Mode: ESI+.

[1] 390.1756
mz = 104.1074 | rel = 100 | label = C5H14NO+
mz = 390.1758 | rel = 77 | label = C17H28NO9+ (precursor)
mz = 132.1020 | rel = 25 | label = C6H14NO2+
mz = 86.0970 | rel = 21 | label = C5H12N+
mz = 84.0814 | rel = 9 | label = C5H10N+
mz = 129.1024 | rel = 7
mz = 215.1391 | rel = 7
mz = 84.0450 | rel = 6 | label = C4H6NO+
mz = 102.0555 | rel = 4 | label = C4H8NO2+
mz = 243.1335 | rel = 4
mz = 130.0501 | rel = 4
mz = 148.0605 | rel = 4
mz = 259.0924 | rel = 3
mz = 274.1033 | rel = 2
mz = 197.1287 | rel = 2
mz = 147.0763 | rel = 2
-> Best ion formula, uncertain: C17H28NO9+. Observed at 0.7 min.

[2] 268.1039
mz = 136.0619 | rel = 100 | label = C5H6N5+
mz = 152.0567 | rel = 28 | label = C5H6N5O+
mz = 268.1019 | rel = 7 | label = C10H14N5O4+ (precursor)
mz = 84.0814 | rel = 4 | label = C5H10N+
-> Tentatively Adenosine, Nc1ncnc2c1ncn2C1OC(CO)C(O)C1O (C10H13N5O4, [M+H]+). Class: Purine nucleosides. Observed at 0.7 min.
Possible structures for C10H13N5O4 [M+H]+ (probability): 0.68 Adenosine, Nc1ncnc2c1ncn2C1OC(CO)C(O)C1O | 0.32 something else

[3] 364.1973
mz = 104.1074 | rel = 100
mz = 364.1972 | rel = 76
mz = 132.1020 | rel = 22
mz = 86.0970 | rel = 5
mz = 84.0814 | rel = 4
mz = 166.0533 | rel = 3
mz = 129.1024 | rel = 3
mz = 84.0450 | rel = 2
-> Fragments with one fitting formula: 132.1020 C6H14NO2+, 104.1074 C5H14NO+, 86.0970 C5H12N+. Often a marker: 104.1074 (choline); isomers are possible. Ranked ion formulas (unconfirmed): C16H30NO8+ (score 0.12, explains 85%). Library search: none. Observed at 0.7 min.

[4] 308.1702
mz = 104.1074 | rel = 100
mz = 308.1704 | rel = 79 | label = C13H26NO7+ (precursor)
mz = 132.1021 | rel = 22
mz = 263.1754 | rel = 13
mz = 84.0814 | rel = 8
mz = 86.0970 | rel = 7
mz = 180.1018 | rel = 6 | label = C10H14NO2+
mz = 84.0451 | rel = 4
mz = 129.1025 | rel = 4
mz = 192.0878 | rel = 3
-> Best ion formula, uncertain: C13H26NO7+. This spectrum alone may not be enough to confirm it. Observed at 0.7 min.

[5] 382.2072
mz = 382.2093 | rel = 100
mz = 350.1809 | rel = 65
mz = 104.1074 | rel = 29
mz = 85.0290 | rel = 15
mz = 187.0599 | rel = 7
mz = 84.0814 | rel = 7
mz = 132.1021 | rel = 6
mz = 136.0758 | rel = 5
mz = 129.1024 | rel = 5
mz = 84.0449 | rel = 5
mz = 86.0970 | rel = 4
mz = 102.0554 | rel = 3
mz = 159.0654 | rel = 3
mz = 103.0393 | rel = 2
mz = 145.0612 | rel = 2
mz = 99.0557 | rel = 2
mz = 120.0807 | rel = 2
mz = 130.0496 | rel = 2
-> Neutral losses: CH4O to 350.1809. Ranked ion formulas (unconfirmed): C16H32NO9+ (score 0.83, explains 84%). Under C16H32NO9+: assigned ions: 350.1809 C15H28NO8+, 187.0599 C8H11O5+, 159.0654 C7H11O4+, 85.0290 C4H5O2+. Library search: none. Observed at 0.8 min.

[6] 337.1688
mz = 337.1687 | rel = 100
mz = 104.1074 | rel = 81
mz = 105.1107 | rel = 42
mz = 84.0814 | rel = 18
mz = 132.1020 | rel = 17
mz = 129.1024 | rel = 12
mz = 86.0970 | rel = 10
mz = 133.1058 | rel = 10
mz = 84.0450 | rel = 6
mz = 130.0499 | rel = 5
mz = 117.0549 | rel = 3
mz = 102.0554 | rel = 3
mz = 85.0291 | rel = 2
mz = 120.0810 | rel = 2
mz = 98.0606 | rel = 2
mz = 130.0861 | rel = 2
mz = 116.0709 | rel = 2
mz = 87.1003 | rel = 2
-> Fragments with one fitting formula: 132.1020 C6H14NO2+, 130.0499 C5H8NO3+, 129.1024 C6H13N2O+, 104.1074 C5H14NO+, 86.0970 C5H12N+, 84.0814 C5H10N+, 84.0450 C4H6NO+. Often a marker: 104.1074 (choline), 84.0814 (lysine or pipecolate immonium); isomers are possible. No formula scored well. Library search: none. Observed at 0.8 min.

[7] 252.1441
mz = 136.0618 | rel = 100
mz = 84.0813 | rel = 61 | label = C5H10N+
mz = 252.1440 | rel = 52 | label = C10H22NO6+ (precursor)
mz = 104.1073 | rel = 50 | label = C5H14NO+
mz = 129.1023 | rel = 30
mz = 86.0970 | rel = 24 | label = C5H12N+
mz = 84.0450 | rel = 11 | label = C4H6NO+
mz = 132.1019 | rel = 10 | label = C6H14NO2+
mz = 130.0864 | rel = 7 | label = C6H12NO2+
mz = 147.1127 | rel = 5
mz = 88.0398 | rel = 4 | label = C3H6NO2+
mz = 130.0500 | rel = 3
mz = 117.0548 | rel = 3
mz = 85.0846 | rel = 3
mz = 102.0553 | rel = 3
mz = 116.0708 | rel = 2
-> Likely formula C10H22NO6 ([M]+, ion C10H22NO6+). A better scan would help confirm this. Observed at 0.8 min.
Possible structures for C10H22NO6 [M]+ (probability): 0.14 C[N+](C)(C)CCOC(=O)C(O)C(O)C(O)CO (in silico) | 0.86 something else

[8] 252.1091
mz = 136.0618 | rel = 100 | label = C5H6N5+
mz = 84.0813 | rel = 44 | label = C5H10N+
mz = 129.1023 | rel = 26
mz = 86.0970 | rel = 25
mz = 104.1074 | rel = 13
mz = 84.0450 | rel = 11 | label = C4H6NO+
mz = 130.0864 | rel = 6 | label = C6H12NO2+
mz = 147.1127 | rel = 5
mz = 88.0398 | rel = 5 | label = C3H6NO2+
mz = 117.0548 | rel = 4
mz = 130.0500 | rel = 4
mz = 132.1020 | rel = 3
mz = 102.0554 | rel = 3
mz = 99.0444 | rel = 2
mz = 116.0708 | rel = 2
-> Tentatively Deoxyadenosine, Nc1ncnc2c1ncn2C1CC(O)C(CO)O1 (C10H13N5O3, [M+H]+). Observed at 0.8 min.
Possible structures for C10H13N5O3 [M+H]+ (probability): 0.63 Deoxyadenosine, Nc1ncnc2c1ncn2C1CC(O)C(CO)O1 | 0.04 cordycepin, Nc1ncnc2c1ncn2C1OC(CO)CC1O | 0.03 5'-deoxyadenosine, CC1OC(n2cnc3c(N)ncnc32)C(O)C1O | 0.30 something else

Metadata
Source given for the study: environmental samples
MS platform: Q Exactive
Sample metadata: setting: sea foam; extract: PPL solid-phase extraction; method: positive mode; material: seawater dissolved organic matter
Data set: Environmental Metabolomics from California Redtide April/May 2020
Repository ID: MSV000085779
